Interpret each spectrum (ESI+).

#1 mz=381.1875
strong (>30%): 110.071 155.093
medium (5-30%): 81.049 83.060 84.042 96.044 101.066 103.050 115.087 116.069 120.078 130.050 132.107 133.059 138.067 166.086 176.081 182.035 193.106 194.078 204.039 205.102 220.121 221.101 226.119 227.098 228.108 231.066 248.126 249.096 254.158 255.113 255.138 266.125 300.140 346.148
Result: Small ions: 130.050 C5H8NO3+, 116.069 C5H10NO2+, 115.087 C5H11N2O+, 83.060 C4H7N2+. No formula scored well. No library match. Observed at 0.4 min.

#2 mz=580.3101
strong (>30%): 433.241 580.310 [C29H43N5NaO6+ (precursor)]
medium (5-30%): 86.095 [C5H12N+] 120.080 [C8H10N+] 136.076 [C8H10NO+] 155.081 [C7H11N2O2+] 175.117 [C6H15N4O2+] 181.136 184.152 [C6H19N5Na+] 215.138 [C10H19N2O3+] 226.119 239.136 242.149 336.190 340.185 357.215 434.244
weak (<5%): 158.095 [C11H12N+] 183.152 188.073 197.129 209.130 232.055 235.107 244.131 257.089 261.122 272.149 299.173 333.161 333.916 382.174 432.265 [C27H34N3O2+] 433.321 [C27H42N2NaO+] 435.232 491.248 [C27H36N2NaO5+ loss of C2H7N3O]
Result: Best ion formula, uncertain: C29H43N5NaO6+. This ion alone may not settle the call. Observed at 3.8 min.

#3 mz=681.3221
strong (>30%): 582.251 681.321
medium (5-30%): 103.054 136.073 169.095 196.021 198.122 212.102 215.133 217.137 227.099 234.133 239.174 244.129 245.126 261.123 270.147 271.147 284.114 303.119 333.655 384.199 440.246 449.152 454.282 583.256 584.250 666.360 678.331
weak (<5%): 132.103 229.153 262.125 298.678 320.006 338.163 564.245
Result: Small ions: 132.103 C6H14NO2+, 103.054 C8H7+. No formula scored well. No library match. Observed at 3.8 min.

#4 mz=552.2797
strong (>30%): 439.195 440.201 552.279 [C27H39N5NaO6+ (precursor)]
medium (5-30%): 127.089 154.082 155.085 [C12H11+] 167.050 183.149 [C10H19N2O+] 195.118 [C15H15+] 217.130 229.153 230.160 233.130 251.143 [C18H19O+] 296.138 337.228 [C22H29N2O+] 342.143 343.145 438.210 441.198 495.260
weak (<5%): 120.084 176.212 185.099 [C5H14N4NaO2+] 195.074 [C7H12N2NaO3+] 200.137 [C7H19N3NaO2+] 244.090 263.145 [C11H20N4NaO2+] 272.127 [C16H18NO3+] 277.128 310.092 315.138 349.433 461.212 [C24H30N4NaO4+ loss of C3H9NO2] 506.260 550.262
Result: Best ion formula, uncertain: C27H39N5NaO6+. Observed at 4.0 min.
Candidates for C27H39N5O6 [M+Na]+, with the chance of each: Azumamide b, CC1NC(=O)C(C(C)C)NC(=O)C(C)C(CC=CCCC(N)=O)NC(=O)C(Cc2ccc(O)cc2)NC1=O 0.12; other 0.88

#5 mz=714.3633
strong (>30%): 244.128 [C10H18N3O4+]
medium (5-30%): 147.077 [C5H11N2O3+] 229.154 [C11H21N2O3+] 230.114 [C9H16N3O4+] 245.131 357.215 365.228 [C28H29+] 569.756 656.320 [C40H42N5O4+ loss of C3H6O]
weak (<5%): 130.048 148.087 166.093 201.119 227.103 [C10H15N2O4+] 246.132 296.199 300.122 326.201 331.167 364.333 376.191 [C24H26NO3+] 395.194 [C23H27N2O4+] 396.191 408.187 409.207 420.169 423.669 428.223 431.211 538.051 540.258 570.144 634.416 657.330 [C42H45N2O5+ loss of CH3N3] 710.391 712.350
Result: Best ion formula, uncertain: C43H48N5O5+. Observed at 4.2 min.

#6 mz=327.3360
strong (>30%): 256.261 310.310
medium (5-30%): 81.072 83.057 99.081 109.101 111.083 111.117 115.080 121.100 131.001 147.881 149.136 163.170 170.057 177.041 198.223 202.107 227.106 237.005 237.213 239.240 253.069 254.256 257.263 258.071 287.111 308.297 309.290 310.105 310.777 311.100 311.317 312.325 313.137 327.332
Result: Likely formula C20H42N2O ([M+H]+, ion C20H43N2O+). Some main peaks are unassigned, so the spectrum may be mixed. Observed at 6.8 min.

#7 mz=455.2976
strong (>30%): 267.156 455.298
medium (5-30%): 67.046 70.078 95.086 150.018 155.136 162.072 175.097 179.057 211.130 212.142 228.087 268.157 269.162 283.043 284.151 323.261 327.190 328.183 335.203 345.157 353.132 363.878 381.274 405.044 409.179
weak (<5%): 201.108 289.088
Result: Best ion formula, uncertain: C23H44NaO7+. A better scan would help confirm this. Observed at 7.5 min.

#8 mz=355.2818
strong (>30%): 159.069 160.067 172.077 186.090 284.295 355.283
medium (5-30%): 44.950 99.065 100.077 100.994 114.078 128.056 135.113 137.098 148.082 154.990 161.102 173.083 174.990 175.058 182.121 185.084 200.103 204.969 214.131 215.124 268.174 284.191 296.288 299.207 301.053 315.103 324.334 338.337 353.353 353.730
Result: Best ion formula, uncertain: C24H36NO+. The selected precursor is its M+1 isotope peak. Observed at 8.1 min.

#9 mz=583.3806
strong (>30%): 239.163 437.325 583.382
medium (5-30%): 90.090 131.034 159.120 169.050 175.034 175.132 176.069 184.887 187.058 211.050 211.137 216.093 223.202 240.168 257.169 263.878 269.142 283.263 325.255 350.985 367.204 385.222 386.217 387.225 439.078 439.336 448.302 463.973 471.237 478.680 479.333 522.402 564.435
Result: Precursor loses C6H10O4 to 437.325. Small ions: 90.090 C4H12NO+. No formula scored well. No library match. Observed at 8.9 min.

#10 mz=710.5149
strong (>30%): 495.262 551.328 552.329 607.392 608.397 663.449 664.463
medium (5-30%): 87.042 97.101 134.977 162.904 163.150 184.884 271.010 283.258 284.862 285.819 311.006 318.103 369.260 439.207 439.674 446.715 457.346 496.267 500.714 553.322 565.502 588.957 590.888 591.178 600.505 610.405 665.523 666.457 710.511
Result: Small ions: 97.101 C7H13+, 87.042 C4H7O2+. No formula scored well. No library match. Observed at 9.4 min.

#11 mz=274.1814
strong (>30%): 146.064 147.068 175.064 202.086 [C12H12NO2+ loss of C5H12] 274.181 [C17H24NO2+ (precursor)]
medium (5-30%): 99.044 [C5H7O2+] 102.092 [C5H12NO+] 104.049 [C7H6N+] 105.050 119.073 120.049 133.049 134.057 135.106 143.084 [C11H11+] 144.084 148.072 159.069 172.075 [C11H10NO+] 174.055 [C10H8NO2+] 176.069 177.060 181.173 183.067 186.054 186.083 187.056 188.073 189.079 190.083 200.070 215.116 216.104 230.116 [C14H16NO2+ loss of C3H8] 258.127 272.199
Result: Likely formula C17H23NO2 ([M+H]+, ion C17H24NO2+). Observed at 10.7 min.

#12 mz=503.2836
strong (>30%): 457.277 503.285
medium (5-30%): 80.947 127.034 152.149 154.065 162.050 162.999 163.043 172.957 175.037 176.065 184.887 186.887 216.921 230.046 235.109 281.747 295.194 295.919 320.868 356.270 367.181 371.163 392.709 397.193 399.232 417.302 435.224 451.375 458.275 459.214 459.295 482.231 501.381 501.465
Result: Precursor loses CO2 to 459.295, CH2O2 to 457.277. No formula scored well. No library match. Observed at 11.9 min.

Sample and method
Study organism: Homo sapiens
Acquired on: maXis
Preparation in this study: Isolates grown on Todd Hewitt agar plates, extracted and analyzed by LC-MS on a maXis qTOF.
Run details: medium: Todd Hewitt agar; material: clinical isolate from cystic fibrosis patient
Dataset: CF Strains Todd Hewitt Agar
